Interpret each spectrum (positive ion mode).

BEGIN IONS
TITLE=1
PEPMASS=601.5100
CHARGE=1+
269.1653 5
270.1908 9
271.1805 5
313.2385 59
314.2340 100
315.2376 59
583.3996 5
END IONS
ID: Tentative formulas, best first: C34H69N2O6+ (score 0.36, explains 64%). RT = 24.4 min

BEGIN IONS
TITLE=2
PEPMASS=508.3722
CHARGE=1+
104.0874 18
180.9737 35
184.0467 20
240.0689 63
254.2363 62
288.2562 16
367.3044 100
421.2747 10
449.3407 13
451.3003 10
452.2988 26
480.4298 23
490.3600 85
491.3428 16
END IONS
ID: Best ion formula, uncertain: C26H55NO6P+. RT = 22.7 min

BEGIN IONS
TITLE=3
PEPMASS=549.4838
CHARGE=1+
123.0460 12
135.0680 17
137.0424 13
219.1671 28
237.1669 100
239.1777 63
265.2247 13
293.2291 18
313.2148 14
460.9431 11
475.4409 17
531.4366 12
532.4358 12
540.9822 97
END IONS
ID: The ion is C35H65O4+. This scan alone may not settle the call. RT = 24.2 min

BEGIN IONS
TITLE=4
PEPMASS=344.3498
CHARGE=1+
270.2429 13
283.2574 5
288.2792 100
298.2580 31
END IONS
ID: Best ion formula, uncertain: C21H46NO2+. This scan alone may not settle the call. Some main peaks are unassigned, so the spectrum may be mixed. RT = 24.0 min

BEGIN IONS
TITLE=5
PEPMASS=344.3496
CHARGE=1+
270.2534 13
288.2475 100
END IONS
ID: Best ion formula, uncertain: C21H46NO2+. Some main peaks are unassigned, so the spectrum may be mixed. RT = 22.9 min

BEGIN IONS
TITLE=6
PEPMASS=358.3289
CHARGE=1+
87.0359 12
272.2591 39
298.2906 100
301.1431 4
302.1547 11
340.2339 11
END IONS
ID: The ion is C21H44NO3+. This scan alone may not settle the call. RT = 24.6 min

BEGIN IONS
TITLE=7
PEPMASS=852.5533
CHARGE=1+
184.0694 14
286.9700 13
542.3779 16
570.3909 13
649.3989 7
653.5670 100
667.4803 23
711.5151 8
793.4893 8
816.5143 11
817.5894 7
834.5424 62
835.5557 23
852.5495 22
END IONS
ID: Best ion formula, uncertain: C43H83NO13P+. This scan alone may not settle the call. (p = 0.72). RT = 24.3 min.
Assigned peaks: 542.3779: C26H57NO8P+; 653.5670: C40H77O6+; 834.5424: C43H81NO12P+ (H2O lost); 852.5495: precursor

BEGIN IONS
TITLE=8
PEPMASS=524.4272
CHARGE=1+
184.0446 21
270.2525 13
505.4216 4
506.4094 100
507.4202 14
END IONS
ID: Best ion formula, uncertain: C31H58NO5+. This scan alone may not settle the call. RT = 23.9 min

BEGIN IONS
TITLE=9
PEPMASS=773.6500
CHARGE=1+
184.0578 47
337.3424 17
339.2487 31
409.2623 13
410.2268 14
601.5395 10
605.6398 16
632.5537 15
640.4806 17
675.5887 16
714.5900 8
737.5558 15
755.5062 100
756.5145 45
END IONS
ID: Best ion formula, uncertain: C44H90N2O6P+. This scan alone may not settle the call. Some main peaks are unassigned, so the spectrum may be mixed. RT = 24.0 min

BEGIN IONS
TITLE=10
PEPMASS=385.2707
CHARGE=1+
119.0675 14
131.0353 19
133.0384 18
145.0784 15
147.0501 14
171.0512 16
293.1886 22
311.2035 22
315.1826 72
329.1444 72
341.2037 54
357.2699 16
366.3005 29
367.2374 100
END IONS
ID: Unassigned. RT = 23.5 min

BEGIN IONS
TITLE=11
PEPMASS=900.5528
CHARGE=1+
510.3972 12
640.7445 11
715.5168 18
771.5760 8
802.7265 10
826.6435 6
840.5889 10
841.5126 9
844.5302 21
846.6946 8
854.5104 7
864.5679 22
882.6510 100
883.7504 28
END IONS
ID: Best ion formula, uncertain: C47H83NO13P+. This ion alone may not settle the call. RT = 24.0 min

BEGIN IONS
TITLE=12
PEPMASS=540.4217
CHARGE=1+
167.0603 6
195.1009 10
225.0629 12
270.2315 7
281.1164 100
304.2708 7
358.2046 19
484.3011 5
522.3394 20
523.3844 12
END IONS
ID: Best ion formula, uncertain: C31H58NO6+. RT = 22.2 min

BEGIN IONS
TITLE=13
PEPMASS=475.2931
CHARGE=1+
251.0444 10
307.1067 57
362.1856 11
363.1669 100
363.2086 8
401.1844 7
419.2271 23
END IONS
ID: Best ion formula, uncertain: C28H44O4P+. The call may need more than this one scan. Some main peaks are unassigned, so the spectrum may be mixed. RT = 24.6 min

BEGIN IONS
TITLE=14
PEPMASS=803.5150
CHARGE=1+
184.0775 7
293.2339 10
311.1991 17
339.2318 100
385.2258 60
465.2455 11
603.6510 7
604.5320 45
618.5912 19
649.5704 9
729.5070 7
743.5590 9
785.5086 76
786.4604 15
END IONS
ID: Best ion formula, uncertain: C46H76O9P+. This scan alone may not settle the call. RT = 23.9 min

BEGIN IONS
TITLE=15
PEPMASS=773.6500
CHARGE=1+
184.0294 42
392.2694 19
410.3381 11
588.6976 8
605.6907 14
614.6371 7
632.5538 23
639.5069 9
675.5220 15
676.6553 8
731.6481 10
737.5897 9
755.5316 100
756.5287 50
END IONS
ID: The ion is C44H90N2O6P+. This scan alone may not settle the call. RT = 22.9 min

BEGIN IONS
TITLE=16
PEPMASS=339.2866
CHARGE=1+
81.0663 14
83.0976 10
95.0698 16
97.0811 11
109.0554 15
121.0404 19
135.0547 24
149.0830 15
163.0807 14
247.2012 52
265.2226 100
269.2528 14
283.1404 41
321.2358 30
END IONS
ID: The ion is C21H39O3+. This scan alone may not settle the call. Some main peaks are unassigned, so the spectrum may be mixed. RT = 23.8 min

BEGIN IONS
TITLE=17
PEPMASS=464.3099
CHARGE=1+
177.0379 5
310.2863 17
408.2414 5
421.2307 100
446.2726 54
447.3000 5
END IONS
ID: The ion is C23H47NO6P+. This scan alone may not settle the call. Some main peaks are unassigned, so the spectrum may be mixed. RT = 22.1 min

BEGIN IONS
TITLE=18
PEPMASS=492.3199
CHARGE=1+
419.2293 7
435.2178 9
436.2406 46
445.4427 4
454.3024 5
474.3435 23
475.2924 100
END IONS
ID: Best ion formula, uncertain: C28H47NO4P+. This ion alone may not settle the call. (p = 0.56). RT = 22.4 min.
Assigned peaks: 475.2924: C28H44O4P+ (NH3 lost)

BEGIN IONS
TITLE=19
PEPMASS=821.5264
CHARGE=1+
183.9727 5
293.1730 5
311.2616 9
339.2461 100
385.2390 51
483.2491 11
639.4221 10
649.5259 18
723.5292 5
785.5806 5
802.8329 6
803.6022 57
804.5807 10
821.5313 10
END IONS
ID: Best ion formula, uncertain: C46H78O10P+. This scan alone may not settle the call. RT = 23.7 min

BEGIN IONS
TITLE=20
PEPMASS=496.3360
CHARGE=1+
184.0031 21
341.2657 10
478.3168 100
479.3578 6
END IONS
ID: The ion is C24H51NO7P+. This scan alone may not settle the call. Some main peaks are unassigned, so the spectrum may be mixed. RT = 22.4 min

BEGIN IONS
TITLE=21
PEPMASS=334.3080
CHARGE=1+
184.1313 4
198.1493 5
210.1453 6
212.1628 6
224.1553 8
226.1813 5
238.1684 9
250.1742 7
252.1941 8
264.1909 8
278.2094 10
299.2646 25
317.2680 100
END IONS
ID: The ion is C22H40NO+. Some main peaks are unassigned, so the spectrum may be mixed. RT = 24.1 min

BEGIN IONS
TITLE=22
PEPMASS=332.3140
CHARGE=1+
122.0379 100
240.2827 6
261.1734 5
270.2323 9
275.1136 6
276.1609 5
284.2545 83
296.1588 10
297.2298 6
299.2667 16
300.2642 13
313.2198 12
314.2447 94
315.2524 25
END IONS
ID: Best ion formula, uncertain: C19H42NO3+. This scan alone may not settle the call. RT = 23.3 min

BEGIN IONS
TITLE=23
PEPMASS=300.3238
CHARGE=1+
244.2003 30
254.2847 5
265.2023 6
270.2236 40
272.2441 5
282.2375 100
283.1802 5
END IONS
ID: The ion is C19H42NO+. This scan alone may not settle the call. Some main peaks are unassigned, so the spectrum may be mixed. RT = 22.5 min

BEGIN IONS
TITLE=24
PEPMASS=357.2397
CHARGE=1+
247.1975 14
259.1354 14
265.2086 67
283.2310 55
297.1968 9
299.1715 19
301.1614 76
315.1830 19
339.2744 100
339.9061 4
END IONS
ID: The ion is C23H33O3+. This scan alone may not settle the call. Some main peaks are unassigned, so the spectrum may be mixed. RT = 22.7 min

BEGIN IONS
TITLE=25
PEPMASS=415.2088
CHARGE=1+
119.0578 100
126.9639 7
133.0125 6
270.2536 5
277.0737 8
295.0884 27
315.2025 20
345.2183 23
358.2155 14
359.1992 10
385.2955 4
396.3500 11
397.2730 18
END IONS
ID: Best ion formula, uncertain: C24H31O6+. This scan alone may not settle the call. Some main peaks are unassigned, so the spectrum may be mixed. RT = 23.3 min

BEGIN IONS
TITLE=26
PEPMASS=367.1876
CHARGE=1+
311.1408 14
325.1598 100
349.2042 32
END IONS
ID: Best ion formula, uncertain: C23H27O4+. This scan alone may not settle the call. Some main peaks are unassigned, so the spectrum may be mixed. RT = 22.6 min

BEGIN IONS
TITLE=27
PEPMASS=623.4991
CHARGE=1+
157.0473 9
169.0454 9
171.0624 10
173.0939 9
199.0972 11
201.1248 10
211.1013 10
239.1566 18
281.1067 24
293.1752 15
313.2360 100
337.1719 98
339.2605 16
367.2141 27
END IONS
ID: The ion is C41H67O4+. This scan alone may not settle the call. Some main peaks are unassigned, so the spectrum may be mixed. RT = 24.0 min

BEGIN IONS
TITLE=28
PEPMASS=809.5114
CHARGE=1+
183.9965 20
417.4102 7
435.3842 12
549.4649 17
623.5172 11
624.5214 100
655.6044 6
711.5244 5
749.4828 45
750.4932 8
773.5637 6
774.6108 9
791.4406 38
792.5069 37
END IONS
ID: A weak lead: PI 32:1, C41H77O13P, [M+H]+. This scan alone may not settle the call. (p = 0.69). RT = 24.1 min.
Assigned peaks: 549.4649: C38H61O2+; 792.5069: C41H77O12P+•

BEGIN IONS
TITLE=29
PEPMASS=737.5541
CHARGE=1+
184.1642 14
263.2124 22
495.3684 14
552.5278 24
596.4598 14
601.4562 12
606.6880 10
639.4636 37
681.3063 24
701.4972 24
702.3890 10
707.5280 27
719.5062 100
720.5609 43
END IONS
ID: Best ion formula, uncertain: C42H78N2O6P+. This scan alone may not settle the call. RT = 23.1 min

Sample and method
Organism: Homo sapiens
Acquired on: LTQ Orbitrap Velos
Preparation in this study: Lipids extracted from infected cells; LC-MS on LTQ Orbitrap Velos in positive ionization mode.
Method: lipidomics, positive ionization, LTQ Orbitrap Velos
Time: 0 h post-infection
Treatment: icSARS-CoV delta ORF6 mutant infection
Dose: MOI 5
Strain: 2B4
Material: cells
Project: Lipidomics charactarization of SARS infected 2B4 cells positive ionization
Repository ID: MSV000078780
